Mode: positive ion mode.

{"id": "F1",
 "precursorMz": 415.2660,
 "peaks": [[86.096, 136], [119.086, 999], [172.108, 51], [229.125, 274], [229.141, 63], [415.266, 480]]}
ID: Small ions: 172.108 C7H14N3O2+, 119.086 C9H11+, 86.096 C5H12N+. Tentative formulas, best first: C18H35N6O5+ 0.39. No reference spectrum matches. Energy setting: 30.

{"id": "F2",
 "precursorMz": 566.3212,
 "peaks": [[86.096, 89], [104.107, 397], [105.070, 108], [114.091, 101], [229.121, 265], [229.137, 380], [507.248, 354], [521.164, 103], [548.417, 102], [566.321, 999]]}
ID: Probably LPC 20:4, C28H50NO7P, as [M+Na]+. Energy setting: 30.
Annotated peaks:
  m/z 566.321 C28H50NNaO7P+ precursor
  m/z 507.248 C25H41NaO7P+ (loss of C3H9N)
  m/z 114.091 C6H12NO+
  m/z 105.070 C8H9+
  m/z 104.107 C5H14NO+
  m/z 86.096 C5H12N+

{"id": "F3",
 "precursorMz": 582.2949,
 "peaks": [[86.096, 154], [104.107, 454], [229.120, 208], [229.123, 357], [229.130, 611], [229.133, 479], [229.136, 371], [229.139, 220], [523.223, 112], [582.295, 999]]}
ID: Tentative composition C26H51KNNaO7P+. Another ion of the same compound would help confirm this. Energy setting: 30.
Annotated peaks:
  m/z 582.295 C26H51KNNaO7P+ precursor
  m/z 104.107 C5H14NO+
  m/z 86.096 C5H12N+

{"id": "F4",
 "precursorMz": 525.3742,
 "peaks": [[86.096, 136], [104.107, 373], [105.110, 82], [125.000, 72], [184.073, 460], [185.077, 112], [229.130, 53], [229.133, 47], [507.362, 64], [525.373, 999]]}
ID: Composition C26H55NO7P+; not identified further. Class: Glycerophospholipids. The selected precursor is its M+1 isotope peak. Energy setting: 30.

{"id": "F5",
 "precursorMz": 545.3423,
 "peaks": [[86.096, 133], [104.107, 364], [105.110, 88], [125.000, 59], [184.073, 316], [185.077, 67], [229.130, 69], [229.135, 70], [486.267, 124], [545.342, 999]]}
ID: Tentatively the lipid LPC 20:4 (C28H50NO7P, [M+H]+). The selected precursor is its M+1 isotope peak. Energy setting: 30.

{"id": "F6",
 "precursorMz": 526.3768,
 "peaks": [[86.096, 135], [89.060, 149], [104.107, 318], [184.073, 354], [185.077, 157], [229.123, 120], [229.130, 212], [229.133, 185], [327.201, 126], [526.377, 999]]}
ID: Tentative composition C26H55NO7P+. The selected precursor is its M+2 isotope peak. Energy setting: 30.

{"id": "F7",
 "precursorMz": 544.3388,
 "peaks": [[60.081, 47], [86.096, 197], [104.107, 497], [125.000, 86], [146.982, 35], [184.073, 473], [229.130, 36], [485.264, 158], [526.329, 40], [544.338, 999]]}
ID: Tentative composition C26H52NNaO7P+. Class: Glycerophospholipids. Another ion of the same compound would help confirm this. Energy setting: 30.
Annotated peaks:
  m/z 544.338 C26H52NNaO7P+ precursor
  m/z 485.264 C23H43NaO7P+ (loss of C3H9N)
  m/z 146.982 C2H5NaO4P+
  m/z 104.107 C5H14NO+
  m/z 86.096 C5H12N+
  m/z 60.081 C3H10N+

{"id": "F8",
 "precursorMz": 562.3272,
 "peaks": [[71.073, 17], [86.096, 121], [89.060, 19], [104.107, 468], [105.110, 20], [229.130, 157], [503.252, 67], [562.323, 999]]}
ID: Small ions: 104.107 C5H14NO+, 86.096 C5H12N+. Possible markers: 104.107 (choline), 86.096 (leucine or isoleucine immonium). No formula scored well. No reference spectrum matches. Energy setting: 30.

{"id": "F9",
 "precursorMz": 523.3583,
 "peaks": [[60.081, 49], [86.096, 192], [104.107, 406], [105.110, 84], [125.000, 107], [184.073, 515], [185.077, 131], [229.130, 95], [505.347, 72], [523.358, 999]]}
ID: Composition C26H53NO7P+; not identified further. Class: Glycerophospholipids. The selected precursor is its M+1 isotope peak. Energy setting: 30.

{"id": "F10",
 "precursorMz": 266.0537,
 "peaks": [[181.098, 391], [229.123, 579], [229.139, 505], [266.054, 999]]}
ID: Composition C9H13KN3O4+; not identified further. Another ion of the same compound would help confirm this. Energy setting: 30.

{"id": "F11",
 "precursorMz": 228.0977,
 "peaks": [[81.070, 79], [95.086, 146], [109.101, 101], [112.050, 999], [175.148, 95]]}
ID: Likely Deoxycytidine, N=c1ccn(C2CC(O)C(CO)O2)c(O)n1 (C9H13N3O4, [M+H]+). Class: Pyrimidine nucleosides. Energy setting: 30.
Annotated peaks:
  m/z 112.050 C4H6N3O+
  m/z 109.101 C8H13+
  m/z 95.086 C7H11+
  m/z 81.070 C6H9+
Ranked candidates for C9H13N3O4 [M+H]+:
  Deoxycytidine, N=c1ccn(C2CC(O)C(CO)O2)c(O)n1 (81%)
  something else (19%)

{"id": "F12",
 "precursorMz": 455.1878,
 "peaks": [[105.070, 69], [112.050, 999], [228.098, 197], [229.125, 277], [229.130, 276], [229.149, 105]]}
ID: [2M+H]+ of C9H13N3O4; best candidate, uncertain: Deoxycytidine, N=c1ccn(C2CC(O)C(CO)O2)c(O)n1. Another ion of the same compound would help confirm this. Energy setting: 30.
Annotated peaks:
  m/z 228.098 C9H14N3O4+
  m/z 112.050 C4H6N3O+
  m/z 105.070 C8H9+

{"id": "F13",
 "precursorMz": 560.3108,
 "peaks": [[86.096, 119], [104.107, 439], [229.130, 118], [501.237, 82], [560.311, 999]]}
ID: Probably LPC 18:1, C26H52NO7P, as [M+K]+. Energy setting: 30.
Annotated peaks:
  m/z 560.311 C26H52KNO7P+ precursor
  m/z 501.237 C23H43KO7P+ (loss of C3H9N)
  m/z 104.107 C5H14NO+
  m/z 86.096 C5H12N+

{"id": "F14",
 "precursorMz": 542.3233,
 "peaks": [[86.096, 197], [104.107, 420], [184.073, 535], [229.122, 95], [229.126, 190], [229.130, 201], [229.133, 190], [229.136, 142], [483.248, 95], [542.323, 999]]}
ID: Tentative composition C26H50NNaO7P+. Another ion of the same compound would help confirm this. Energy setting: 30.
Annotated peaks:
  m/z 542.323 C26H50NNaO7P+ precursor
  m/z 483.248 C23H41NaO7P+ (loss of C3H9N)
  m/z 104.107 C5H14NO+
  m/z 86.096 C5H12N+

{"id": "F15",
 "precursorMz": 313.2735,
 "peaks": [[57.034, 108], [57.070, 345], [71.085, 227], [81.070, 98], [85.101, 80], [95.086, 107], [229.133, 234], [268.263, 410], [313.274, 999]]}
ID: Composition C19H37O3+; not identified further. Possibly formed in the source. Energy setting: 30.
Annotated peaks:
  m/z 313.274 C19H37O3+ precursor
  m/z 95.086 C7H11+
  m/z 85.101 C6H13+
  m/z 81.070 C6H9+
  m/z 71.085 C5H11+
  m/z 57.070 C4H9+
  m/z 57.034 C3H5O+

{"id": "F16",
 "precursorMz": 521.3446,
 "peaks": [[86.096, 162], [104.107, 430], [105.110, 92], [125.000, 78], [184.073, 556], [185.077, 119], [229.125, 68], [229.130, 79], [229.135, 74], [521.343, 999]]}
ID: Ion C26H51NO7P+, likely [M+H]+ of C26H50NO7P; structure open. The selected precursor is its M+1 isotope peak. Energy setting: 30.

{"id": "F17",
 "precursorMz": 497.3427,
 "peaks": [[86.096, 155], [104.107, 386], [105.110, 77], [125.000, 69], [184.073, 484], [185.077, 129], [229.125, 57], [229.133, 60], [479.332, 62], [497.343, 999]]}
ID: Composition C24H51NO7P+; not identified further. Class: Glycerophospholipids. The selected precursor is its M+1 isotope peak. Energy setting: 30.

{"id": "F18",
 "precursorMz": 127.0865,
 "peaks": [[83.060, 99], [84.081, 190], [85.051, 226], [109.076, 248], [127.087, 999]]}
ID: Ion C6H11N2O+, likely [M+H]+ of C6H10N2O; structure open. Energy setting: 30.
Annotated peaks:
  m/z 127.087 C6H11N2O+ precursor
  m/z 109.076 C6H9N2+ (loss of H2O)
  m/z 84.081 C5H10N+ (loss of HNCO)
  m/z 83.060 C4H7N2+ (loss of C2H4O)
Ranked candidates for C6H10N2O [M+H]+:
  2-(4-methylpyrazol-1-yl)ethanol, Cc1cnn(CCO)c1 (4%)
  1-(1H-imidazol-5-yl)propan-2-ol, CC(O)Cc1cnc[nH]1 (4%)
  2-(5-methylpyrazol-1-yl)ethanol, Cc1ccnn1CCO (4%)
  something else (88%)

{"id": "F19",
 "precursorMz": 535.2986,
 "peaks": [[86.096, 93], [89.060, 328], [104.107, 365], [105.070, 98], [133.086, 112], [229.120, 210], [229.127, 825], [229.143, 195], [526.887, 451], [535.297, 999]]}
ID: Small ions: 133.086 C6H13O3+, 105.070 C8H9+, 104.107 C5H14NO+, 89.060 C4H9O2+, 86.096 C5H12N+. Possible markers: 104.107 (choline), 89.060 (polyethylene glycol unit). No formula scored well. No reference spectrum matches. Energy setting: 30.

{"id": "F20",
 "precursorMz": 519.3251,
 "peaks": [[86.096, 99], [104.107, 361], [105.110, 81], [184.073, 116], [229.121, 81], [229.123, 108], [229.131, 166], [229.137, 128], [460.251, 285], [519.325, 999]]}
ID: Tentatively the lipid LPC 16:0 (C24H50NO7P, [M+Na]+). The selected precursor is its M+1 isotope peak. Energy setting: 30.

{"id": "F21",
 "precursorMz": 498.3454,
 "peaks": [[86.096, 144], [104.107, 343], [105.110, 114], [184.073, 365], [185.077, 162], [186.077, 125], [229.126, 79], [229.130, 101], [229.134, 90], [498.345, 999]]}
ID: Tentative composition C24H51NO7P+. Class: Glycerophospholipids. The selected precursor is its M+2 isotope peak. Energy setting: 30.

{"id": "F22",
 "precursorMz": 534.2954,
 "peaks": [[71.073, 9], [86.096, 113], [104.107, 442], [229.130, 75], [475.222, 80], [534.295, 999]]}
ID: Probably LPC 16:0, C24H50NO7P, as [M+K]+. Another ion of the same compound would help confirm this. Energy setting: 30.
Annotated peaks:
  m/z 534.295 C24H50KNO7P+ precursor
  m/z 475.222 C21H41KO7P+ (loss of C3H9N)
  m/z 104.107 C5H14NO+
  m/z 86.096 C5H12N+

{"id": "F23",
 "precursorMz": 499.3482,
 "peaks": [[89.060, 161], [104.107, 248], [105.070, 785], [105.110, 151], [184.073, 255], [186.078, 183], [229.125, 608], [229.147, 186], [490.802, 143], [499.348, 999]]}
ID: Small ions: 105.070 C8H9+, 104.107 C5H14NO+, 89.060 C4H9O2+. Possible markers: 104.107 (choline), 89.060 (polyethylene glycol unit). No formula scored well. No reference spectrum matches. Energy setting: 30.

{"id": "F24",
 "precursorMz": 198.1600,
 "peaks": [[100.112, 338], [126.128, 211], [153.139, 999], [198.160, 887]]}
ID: Tentative composition C10H20N3O+. Class: Carboxylic acids and derivatives. Energy setting: 30.
Annotated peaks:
  m/z 198.160 C10H20N3O+ precursor
  m/z 153.139 C9H17N2+ (loss of CH3NO)
  m/z 126.128 C8H16N+ (loss of C2H4N2O)
  m/z 100.112 C6H14N+ (loss of C4H6N2O)

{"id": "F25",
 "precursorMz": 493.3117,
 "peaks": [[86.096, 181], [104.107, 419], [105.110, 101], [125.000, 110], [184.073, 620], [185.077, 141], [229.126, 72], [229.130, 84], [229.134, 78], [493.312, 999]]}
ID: Ion C24H47NO7P+, likely [M+H]+ of C24H46NO7P; structure open. Class: Glycerophospholipids. The selected precursor is its M+1 isotope peak. Energy setting: 30.

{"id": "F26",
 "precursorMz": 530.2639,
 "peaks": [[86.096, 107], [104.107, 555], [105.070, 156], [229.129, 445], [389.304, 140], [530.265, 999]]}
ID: Tentatively the lipid LPC 16:2 (C24H46NO7P, [M+K]+). Another ion of the same compound would help confirm this. Energy setting: 30.
Annotated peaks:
  m/z 530.265 C24H46KNO7P+ precursor
  m/z 105.070 C8H9+
  m/z 104.107 C5H14NO+
  m/z 86.096 C5H12N+

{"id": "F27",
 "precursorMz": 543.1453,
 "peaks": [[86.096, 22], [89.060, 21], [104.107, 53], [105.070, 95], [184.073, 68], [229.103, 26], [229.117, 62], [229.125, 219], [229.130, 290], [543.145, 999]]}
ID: Small ions: 105.070 C8H9+, 104.107 C5H14NO+, 89.060 C4H9O2+, 86.096 C5H12N+. Possible markers: 104.107 (choline). No formula scored well. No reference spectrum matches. Energy setting: 30.

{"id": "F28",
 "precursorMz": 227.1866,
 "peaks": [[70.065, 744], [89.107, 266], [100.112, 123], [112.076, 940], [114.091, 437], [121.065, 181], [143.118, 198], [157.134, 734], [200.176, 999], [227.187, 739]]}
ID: Tentative composition C11H23N4O+. Energy setting: 30.
Annotated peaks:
  m/z 227.187 C11H23N4O+ precursor
  m/z 200.176 C10H22N3O+ (loss of HCN)
  m/z 157.134 C8H17N2O+ (loss of C3H6N2)
  m/z 143.118 C7H15N2O+ (loss of C4H8N2)
  m/z 121.065 C8H9O+
  m/z 114.091 C6H12NO+
  m/z 112.076 C6H10NO+
  m/z 100.112 C6H14N+
  m/z 89.107 C4H13N2+
  m/z 70.065 C4H8N+

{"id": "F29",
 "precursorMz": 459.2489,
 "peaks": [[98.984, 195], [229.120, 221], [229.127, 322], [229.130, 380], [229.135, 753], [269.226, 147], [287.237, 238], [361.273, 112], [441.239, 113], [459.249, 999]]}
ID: Mass differences fit H2O to 441.239, H3PO4 to 361.273. No formula scored well. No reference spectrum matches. Energy setting: 30.

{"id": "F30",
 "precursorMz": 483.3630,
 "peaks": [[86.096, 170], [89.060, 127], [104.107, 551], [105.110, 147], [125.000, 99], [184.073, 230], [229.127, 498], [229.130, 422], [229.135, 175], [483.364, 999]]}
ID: Tentatively the lipid LPC O-16:0 (C24H52NO6P, [M+H]+). The selected precursor is its M+1 isotope peak. Energy setting: 30.
